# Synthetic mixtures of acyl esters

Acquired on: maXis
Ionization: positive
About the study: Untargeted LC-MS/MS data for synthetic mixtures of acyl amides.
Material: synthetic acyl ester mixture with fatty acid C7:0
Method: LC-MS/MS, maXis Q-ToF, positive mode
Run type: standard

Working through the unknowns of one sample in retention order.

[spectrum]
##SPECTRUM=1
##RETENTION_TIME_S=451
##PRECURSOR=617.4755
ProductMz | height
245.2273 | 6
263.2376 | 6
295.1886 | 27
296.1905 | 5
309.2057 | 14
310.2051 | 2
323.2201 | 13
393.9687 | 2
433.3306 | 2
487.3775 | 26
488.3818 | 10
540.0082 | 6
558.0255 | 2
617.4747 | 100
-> Tentative composition C36H66NaO6+. (p = 0.57).
Peaks:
  617.4747 C36H66NaO6+ (precursor)
  487.3775 C29H52NaO4+ loss of C7H14O2
  323.2201 C17H32NaO4+
  309.2057 C18H29O4+
  295.1886 C15H28NaO4+
  263.2376 C18H31O+
  245.2273 C18H29+

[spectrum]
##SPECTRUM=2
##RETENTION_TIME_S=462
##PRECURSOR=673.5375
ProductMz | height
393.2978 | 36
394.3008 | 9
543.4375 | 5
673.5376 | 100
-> Tentative composition C40H74NaO6+. (p = 0.71).
Peaks:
  673.5376 C40H74NaO6+ (precursor)
  543.4375 C33H60NaO4+ loss of C7H14O2
  393.2978 C22H42NaO4+

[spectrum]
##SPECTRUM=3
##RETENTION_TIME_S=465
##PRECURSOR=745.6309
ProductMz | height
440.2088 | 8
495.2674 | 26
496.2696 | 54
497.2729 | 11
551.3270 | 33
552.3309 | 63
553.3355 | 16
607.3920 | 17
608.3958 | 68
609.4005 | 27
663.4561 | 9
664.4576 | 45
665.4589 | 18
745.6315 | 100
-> Tentative composition C45H86NaO6+. This scan alone may not settle the call. Some main peaks are unassigned, so the spectrum may be mixed.

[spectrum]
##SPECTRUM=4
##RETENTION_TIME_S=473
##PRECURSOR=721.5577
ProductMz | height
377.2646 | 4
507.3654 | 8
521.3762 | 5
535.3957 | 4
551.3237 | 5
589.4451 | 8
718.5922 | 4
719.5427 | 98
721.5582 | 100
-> Formula candidates: C38H77N2O10+, score 0.31.

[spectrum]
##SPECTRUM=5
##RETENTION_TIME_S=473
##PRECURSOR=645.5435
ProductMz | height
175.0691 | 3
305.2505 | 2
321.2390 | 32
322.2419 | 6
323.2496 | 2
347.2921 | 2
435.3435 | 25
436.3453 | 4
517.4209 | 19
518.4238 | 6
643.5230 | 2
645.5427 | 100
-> Formula candidates: C36H73N2O7+, score 0.08.

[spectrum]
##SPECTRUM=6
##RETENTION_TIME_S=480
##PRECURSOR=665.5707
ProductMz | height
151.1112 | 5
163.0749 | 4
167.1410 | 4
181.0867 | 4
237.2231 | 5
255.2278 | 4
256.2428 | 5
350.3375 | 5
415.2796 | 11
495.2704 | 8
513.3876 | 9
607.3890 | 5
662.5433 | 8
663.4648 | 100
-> Tentative composition C41H77O6+. This ion alone may not settle the call. Some main peaks are unassigned, so the spectrum may be mixed.

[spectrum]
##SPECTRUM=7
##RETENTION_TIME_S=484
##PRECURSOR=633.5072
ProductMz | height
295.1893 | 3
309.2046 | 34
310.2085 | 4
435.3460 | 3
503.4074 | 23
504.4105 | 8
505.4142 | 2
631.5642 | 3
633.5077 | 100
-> Tentative composition C37H70NaO6+.
Peaks:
  633.5077 C37H70NaO6+ (precursor)
  503.4074 C30H56NaO4+ loss of C7H14O2
  309.2046 C16H30NaO4+

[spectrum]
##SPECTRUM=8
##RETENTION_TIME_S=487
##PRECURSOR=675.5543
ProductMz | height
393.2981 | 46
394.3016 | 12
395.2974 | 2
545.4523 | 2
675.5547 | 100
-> Tentative composition C40H76NaO6+. (p = 0.58).
Peaks:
  675.5547 C40H76NaO6+ (precursor)
  545.4523 C33H62NaO4+ loss of C7H14O2
  393.2981 C22H42NaO4+

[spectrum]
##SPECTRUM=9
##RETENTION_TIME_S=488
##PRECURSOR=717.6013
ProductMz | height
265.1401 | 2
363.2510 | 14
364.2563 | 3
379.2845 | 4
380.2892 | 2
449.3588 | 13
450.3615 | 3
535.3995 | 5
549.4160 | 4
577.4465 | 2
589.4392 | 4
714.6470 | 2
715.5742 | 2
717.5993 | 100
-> Tentative composition C43H82NaO6+.
Peaks:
  717.5993 C43H82NaO6+ (precursor)
  577.4465 C33H62NaO6+ loss of C10H20
  535.3995 C30H56NaO6+ loss of C13H26
  449.3588 C26H50NaO4+
  379.2845 C23H39O4+
  363.2510 C20H36NaO4+

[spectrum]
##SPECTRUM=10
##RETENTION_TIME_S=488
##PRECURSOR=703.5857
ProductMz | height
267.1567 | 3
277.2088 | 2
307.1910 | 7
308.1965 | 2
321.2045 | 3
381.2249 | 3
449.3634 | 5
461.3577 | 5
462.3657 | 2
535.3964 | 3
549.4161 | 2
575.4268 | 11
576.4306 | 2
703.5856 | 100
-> Tentative composition C42H80NaO6+. (p = 0.59).
Peaks:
  703.5856 C42H80NaO6+ (precursor)
  575.4268 C33H60NaO6+ loss of C9H20
  535.3964 C30H56NaO6+ loss of C12H24
  449.3634 C28H49O4+
  381.2249 C19H34NaO6+
  321.2045 C17H30NaO4+
  307.1910 C18H27O4+
  267.1567 C13H24NaO4+

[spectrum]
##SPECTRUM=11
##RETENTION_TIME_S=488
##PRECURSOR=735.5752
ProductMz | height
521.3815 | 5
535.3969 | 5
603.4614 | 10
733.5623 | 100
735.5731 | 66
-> Tentative composition C42H80NaO8+.

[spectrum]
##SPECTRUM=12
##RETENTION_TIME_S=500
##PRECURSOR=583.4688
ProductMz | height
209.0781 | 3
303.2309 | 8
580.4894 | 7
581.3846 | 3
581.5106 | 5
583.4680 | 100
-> Tentative composition C36H64NaO4+. This scan alone may not settle the call.

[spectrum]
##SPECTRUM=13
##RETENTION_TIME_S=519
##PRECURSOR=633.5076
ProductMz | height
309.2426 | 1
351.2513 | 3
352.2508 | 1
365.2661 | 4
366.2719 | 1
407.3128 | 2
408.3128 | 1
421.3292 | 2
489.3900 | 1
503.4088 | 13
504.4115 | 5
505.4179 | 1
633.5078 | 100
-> Tentative composition C37H70NaO6+. This scan alone may not settle the call. (p = 0.69).
Peaks:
  633.5078 C37H70NaO6+ (precursor)
  503.4088 C30H56NaO4+ loss of C7H14O2
  489.3900 C29H54NaO4+ loss of C8H16O2
  421.3292 C24H46NaO4+
  407.3128 C23H44NaO4+
  365.2661 C20H38NaO4+
  351.2513 C19H36NaO4+
  309.2426 C19H33O3+

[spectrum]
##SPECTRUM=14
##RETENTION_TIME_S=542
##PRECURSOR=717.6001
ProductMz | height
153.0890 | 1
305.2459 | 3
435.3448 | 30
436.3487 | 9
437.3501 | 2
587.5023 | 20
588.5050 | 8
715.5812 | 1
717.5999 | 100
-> Tentative composition C43H82NaO6+. This scan alone may not settle the call. (p = 0.87).
Peaks:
  717.5999 C43H82NaO6+ (precursor)
  587.5023 C36H68NaO4+ loss of C7H14O2
  435.3448 C25H48NaO4+
  305.2459 C18H34NaO2+
  153.0890 C7H14NaO2+

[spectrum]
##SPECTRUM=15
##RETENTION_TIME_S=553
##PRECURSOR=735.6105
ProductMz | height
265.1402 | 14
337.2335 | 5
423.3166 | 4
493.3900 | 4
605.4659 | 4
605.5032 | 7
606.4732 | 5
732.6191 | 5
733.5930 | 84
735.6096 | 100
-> Formula candidates: C40H83N2O9+, score 0.23.
